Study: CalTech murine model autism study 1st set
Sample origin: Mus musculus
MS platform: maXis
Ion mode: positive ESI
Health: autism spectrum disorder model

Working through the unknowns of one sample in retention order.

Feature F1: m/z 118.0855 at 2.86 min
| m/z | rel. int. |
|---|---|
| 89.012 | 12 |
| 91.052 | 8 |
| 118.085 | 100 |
Best ion formula, uncertain: C5H12NO2+. A better scan would help confirm this.

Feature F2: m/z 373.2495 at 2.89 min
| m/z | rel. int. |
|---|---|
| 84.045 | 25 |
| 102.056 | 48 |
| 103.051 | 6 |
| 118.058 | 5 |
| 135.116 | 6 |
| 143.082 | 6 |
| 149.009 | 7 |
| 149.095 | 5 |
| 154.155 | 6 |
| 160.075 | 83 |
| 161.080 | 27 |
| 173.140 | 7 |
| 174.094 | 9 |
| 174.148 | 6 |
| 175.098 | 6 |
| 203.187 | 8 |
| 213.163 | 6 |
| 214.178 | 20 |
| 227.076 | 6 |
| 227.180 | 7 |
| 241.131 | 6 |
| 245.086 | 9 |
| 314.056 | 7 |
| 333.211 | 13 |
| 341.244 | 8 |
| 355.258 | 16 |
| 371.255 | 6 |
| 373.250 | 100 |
Small ions: 135.116 C10H15+, 102.056 C4H8NO2+. Formula: undetermined. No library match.

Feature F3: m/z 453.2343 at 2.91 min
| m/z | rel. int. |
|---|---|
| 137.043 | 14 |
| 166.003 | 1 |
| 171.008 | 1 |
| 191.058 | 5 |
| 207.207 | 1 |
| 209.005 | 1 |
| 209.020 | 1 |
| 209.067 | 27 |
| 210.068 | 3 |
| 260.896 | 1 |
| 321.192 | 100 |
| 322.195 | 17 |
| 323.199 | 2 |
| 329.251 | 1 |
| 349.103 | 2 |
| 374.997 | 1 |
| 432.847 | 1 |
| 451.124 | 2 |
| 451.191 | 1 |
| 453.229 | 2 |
C21H33N4O7+; most likely C21H32N4O7 as [M+H]+. No structure assigned.
Possible structures for C21H32N4O7 [M+H]+ (probability): CCCCCCCCOC(=O)CCn1cnc2c(ncn2C2OC(CO)C(O)C2O)c1=O (in silico): 21%; none of these: 79%
Peak assignments: 137.043 C4H9O5+; 191.058 C13H7N2+; 209.067 C8H9N4O3+; 321.192 C16H25N4O3+; 453.229 C21H33N4O7+ (precursor)

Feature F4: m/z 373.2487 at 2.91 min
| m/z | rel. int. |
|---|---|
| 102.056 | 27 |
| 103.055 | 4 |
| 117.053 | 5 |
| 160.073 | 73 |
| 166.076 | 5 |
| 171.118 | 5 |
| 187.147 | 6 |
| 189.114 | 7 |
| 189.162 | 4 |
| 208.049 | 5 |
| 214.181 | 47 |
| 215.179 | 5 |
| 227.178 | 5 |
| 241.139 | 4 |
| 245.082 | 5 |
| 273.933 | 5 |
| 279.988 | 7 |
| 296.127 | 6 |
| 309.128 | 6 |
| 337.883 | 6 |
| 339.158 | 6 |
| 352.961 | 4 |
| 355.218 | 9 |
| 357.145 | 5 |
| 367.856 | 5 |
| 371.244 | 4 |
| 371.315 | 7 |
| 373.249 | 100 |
Best ion formula, uncertain: C22H33N2O3+. A better scan would help confirm this.

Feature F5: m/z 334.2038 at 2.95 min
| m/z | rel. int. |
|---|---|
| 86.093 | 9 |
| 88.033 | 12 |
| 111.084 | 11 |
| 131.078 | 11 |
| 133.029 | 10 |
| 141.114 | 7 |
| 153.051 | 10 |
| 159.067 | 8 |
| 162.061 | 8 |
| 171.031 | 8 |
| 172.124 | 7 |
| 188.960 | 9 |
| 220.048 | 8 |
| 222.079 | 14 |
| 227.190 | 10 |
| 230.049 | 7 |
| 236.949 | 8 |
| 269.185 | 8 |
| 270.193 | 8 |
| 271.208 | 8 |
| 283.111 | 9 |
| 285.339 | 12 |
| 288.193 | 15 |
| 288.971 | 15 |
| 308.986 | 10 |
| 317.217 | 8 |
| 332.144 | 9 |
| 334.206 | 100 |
Ion formula C16H32NO4S+; adduct and structure open. A better scan would help confirm this.

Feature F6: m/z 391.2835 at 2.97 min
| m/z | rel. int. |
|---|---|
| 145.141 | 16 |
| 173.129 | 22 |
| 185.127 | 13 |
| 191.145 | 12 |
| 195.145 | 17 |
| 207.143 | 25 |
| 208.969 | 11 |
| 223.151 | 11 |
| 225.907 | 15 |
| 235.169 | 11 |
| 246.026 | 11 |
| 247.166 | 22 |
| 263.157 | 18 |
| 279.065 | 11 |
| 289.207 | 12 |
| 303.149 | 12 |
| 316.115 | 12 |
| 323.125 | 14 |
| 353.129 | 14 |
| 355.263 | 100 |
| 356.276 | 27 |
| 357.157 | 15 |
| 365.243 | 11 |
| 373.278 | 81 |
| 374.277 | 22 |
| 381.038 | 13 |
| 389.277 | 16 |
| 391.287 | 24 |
Ion formula C24H39O4+; adduct and structure open. Some main peaks are unassigned, so the spectrum may be mixed.

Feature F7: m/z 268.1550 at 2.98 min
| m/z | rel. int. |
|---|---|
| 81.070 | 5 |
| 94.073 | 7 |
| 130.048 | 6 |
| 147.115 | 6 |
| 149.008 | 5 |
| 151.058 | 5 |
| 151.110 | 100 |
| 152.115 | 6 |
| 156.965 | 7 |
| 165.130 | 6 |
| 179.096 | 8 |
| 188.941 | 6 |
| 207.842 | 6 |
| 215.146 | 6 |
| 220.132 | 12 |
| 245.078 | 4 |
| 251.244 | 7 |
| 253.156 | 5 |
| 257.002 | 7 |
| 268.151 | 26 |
C14H22NO4+; most likely C14H21NO4 as [M+H]+. No structure assigned. A better scan would help confirm this.
Peak assignments: 81.070 C6H9+; 130.048 C5H8NO3+; 147.115 C11H15+; 151.110 C10H15O+; 220.132 C13H18NO2+ loss of CH4O2; 268.151 C14H22NO4+ (precursor)

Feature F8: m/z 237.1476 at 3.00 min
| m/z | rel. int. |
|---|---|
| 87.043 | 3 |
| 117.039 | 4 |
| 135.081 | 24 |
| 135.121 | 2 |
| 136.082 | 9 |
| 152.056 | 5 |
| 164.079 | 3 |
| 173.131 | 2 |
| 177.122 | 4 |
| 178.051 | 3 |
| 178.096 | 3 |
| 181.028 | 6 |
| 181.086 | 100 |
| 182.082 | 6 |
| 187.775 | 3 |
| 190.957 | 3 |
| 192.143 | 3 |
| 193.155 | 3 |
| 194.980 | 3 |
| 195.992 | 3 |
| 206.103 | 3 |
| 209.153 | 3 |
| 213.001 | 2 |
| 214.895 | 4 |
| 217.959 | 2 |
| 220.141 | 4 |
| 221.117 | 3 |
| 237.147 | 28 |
Ion formula C14H21O3+; adduct and structure open. A better scan would help confirm this.
Peak assignments: 135.081 C9H11O+; 181.086 C10H13O3+ loss of C4H8; 237.147 C14H21O3+ (precursor)

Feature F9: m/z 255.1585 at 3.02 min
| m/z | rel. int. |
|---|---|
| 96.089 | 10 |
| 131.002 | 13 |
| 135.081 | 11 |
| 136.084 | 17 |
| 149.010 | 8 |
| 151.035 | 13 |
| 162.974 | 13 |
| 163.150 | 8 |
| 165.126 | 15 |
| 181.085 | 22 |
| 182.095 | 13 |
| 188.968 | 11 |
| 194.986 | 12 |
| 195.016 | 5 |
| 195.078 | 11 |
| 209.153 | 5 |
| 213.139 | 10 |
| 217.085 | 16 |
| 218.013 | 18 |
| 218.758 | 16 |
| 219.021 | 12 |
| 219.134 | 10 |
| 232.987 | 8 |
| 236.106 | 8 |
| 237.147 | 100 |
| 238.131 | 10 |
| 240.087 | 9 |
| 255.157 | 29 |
Best ion formula, uncertain: C14H23O4+.

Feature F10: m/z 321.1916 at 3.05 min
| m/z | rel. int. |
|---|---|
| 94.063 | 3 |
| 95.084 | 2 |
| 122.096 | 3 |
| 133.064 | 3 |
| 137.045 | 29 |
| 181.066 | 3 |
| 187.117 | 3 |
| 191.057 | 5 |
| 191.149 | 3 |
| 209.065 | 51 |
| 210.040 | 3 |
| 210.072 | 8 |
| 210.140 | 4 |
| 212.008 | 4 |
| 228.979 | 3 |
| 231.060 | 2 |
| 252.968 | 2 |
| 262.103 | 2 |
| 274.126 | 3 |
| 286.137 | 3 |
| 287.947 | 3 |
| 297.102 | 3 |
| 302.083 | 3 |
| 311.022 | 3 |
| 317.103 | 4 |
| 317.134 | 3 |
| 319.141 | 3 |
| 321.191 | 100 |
[M+H]+ of C16H24N4O3; best candidate, uncertain: denbufylline, CCCCn1c(=O)c2c(ncn2CC(C)=O)n(CCCC)c1=O. Class: Imidazopyrimidines.
Possible structures for C16H24N4O3 [M+H]+ (probability): denbufylline, CCCCn1c(=O)c2c(ncn2CC(C)=O)n(CCCC)c1=O: 58%; none of these: 42%
Peak assignments: 122.096 C8H12N+; 133.064 C9H9O+; 137.045 C5H5N4O+; 187.117 C7H15N4O2+; 191.149 C7H19N4O2+; 209.065 C8H9N4O3+; 321.191 C16H25N4O3+ (precursor)

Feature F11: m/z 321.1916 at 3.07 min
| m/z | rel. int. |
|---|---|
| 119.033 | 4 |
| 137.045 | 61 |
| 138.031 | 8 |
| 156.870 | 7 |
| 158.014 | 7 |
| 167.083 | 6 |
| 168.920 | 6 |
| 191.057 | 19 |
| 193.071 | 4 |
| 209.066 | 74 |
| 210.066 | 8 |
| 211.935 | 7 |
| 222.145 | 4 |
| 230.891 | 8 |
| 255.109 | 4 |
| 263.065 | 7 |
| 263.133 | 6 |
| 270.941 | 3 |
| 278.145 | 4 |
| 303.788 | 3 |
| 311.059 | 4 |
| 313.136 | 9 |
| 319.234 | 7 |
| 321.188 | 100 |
Best ion formula, uncertain: C16H25N4O3+.
Possible structures for C16H24N4O3 [M+H]+ (probability): denbufylline, CCCCn1c(=O)c2c(ncn2CC(C)=O)n(CCCC)c1=O: 30%; 7-methoxy-4-octoxy-1-oxido-1,2,4-benzotriazin-1-ium-3-imine, CCCCCCCCOn1c(=N)n[n+]([O-])c2cc(OC)ccc21: 10%; none of these: 60%
Peak assignments: 137.045 C5H5N4O+; 138.031 C7H6O3+•; 193.071 C8H9N4O2+; 209.066 C8H9N4O3+; 321.188 C16H25N4O3+ (precursor)

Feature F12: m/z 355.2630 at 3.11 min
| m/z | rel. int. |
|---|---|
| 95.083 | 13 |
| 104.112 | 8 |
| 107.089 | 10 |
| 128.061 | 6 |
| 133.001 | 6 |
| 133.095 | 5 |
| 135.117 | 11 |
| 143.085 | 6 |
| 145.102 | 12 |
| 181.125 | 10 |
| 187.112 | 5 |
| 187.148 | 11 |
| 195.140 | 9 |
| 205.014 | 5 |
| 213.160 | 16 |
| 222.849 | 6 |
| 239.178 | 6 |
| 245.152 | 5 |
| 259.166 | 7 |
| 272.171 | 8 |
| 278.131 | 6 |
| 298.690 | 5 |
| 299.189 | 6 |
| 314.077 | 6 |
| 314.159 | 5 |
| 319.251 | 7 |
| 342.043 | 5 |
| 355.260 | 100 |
Best ion formula, uncertain: C24H35O2+.

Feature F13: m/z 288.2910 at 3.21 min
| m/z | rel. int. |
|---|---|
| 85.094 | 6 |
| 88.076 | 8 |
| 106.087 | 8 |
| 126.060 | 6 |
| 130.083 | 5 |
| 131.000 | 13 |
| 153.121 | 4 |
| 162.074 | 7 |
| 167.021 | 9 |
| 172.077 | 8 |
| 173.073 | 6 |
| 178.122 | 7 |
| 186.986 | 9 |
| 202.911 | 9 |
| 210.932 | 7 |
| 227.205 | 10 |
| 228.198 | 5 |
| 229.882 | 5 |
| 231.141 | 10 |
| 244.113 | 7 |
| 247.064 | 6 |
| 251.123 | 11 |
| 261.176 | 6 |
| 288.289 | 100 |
Best ion formula, uncertain: C17H38NO2+. A better scan would help confirm this.

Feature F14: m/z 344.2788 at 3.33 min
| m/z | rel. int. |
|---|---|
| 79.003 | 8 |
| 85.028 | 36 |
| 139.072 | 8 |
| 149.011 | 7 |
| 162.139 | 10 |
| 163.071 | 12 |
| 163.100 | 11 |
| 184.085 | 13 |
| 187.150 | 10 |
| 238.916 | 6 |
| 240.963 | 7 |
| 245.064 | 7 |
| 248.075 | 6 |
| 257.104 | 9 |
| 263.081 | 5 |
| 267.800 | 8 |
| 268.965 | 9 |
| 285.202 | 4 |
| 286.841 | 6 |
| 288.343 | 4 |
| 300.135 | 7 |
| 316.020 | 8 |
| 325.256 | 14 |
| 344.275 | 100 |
Best ion formula, uncertain: C19H38NO4+.

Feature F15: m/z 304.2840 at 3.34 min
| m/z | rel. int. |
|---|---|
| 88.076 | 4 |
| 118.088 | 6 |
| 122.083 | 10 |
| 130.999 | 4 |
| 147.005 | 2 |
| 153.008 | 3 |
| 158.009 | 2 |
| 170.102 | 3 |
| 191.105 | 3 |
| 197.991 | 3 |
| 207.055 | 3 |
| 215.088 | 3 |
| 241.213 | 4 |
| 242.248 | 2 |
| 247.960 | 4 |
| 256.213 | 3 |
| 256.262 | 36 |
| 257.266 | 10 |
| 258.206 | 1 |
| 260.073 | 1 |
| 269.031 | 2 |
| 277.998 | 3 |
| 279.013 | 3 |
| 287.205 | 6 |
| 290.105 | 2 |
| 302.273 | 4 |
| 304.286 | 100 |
Best ion formula, uncertain: C17H38NO3+.

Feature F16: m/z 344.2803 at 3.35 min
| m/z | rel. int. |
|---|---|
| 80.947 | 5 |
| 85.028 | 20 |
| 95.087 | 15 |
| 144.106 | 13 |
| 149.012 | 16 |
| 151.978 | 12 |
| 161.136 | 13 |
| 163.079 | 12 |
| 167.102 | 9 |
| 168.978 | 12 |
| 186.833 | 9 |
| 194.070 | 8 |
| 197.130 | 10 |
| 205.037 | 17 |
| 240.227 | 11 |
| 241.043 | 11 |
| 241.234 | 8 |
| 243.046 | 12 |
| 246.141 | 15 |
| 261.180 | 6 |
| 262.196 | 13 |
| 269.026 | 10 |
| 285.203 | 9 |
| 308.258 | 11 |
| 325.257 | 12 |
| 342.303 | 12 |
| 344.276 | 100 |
Best ion formula, uncertain: C19H38NO4+. Some main peaks are unassigned, so the spectrum may be mixed.

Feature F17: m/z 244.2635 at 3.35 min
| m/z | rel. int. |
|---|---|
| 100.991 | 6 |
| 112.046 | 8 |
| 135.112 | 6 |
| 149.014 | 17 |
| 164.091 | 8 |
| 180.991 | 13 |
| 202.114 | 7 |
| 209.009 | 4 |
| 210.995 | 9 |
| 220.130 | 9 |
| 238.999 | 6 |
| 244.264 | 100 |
Best ion formula, uncertain: C15H34NO+.

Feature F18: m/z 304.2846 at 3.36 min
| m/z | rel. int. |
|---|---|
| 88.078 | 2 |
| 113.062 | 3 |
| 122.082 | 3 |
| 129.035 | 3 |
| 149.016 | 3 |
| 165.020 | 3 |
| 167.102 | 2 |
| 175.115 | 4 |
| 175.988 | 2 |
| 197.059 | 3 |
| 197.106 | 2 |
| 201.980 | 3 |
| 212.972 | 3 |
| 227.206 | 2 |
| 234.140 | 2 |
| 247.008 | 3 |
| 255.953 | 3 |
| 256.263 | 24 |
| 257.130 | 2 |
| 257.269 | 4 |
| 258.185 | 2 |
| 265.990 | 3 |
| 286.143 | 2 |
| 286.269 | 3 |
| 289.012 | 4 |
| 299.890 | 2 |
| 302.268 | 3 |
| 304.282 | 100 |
Best ion formula, uncertain: C17H38NO3+.

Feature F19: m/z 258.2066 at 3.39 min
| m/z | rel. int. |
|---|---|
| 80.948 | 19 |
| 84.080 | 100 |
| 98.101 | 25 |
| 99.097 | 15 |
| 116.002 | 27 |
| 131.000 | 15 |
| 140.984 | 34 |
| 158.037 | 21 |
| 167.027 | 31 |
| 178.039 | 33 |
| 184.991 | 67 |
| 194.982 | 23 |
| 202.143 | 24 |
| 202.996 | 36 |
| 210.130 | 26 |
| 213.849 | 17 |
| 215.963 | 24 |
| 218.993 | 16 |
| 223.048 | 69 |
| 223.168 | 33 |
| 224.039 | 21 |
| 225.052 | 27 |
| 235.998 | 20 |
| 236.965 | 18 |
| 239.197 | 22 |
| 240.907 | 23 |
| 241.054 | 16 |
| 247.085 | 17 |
Best ion formula, uncertain: C14H28NO3+. Some main peaks are unassigned, so the spectrum may be mixed.
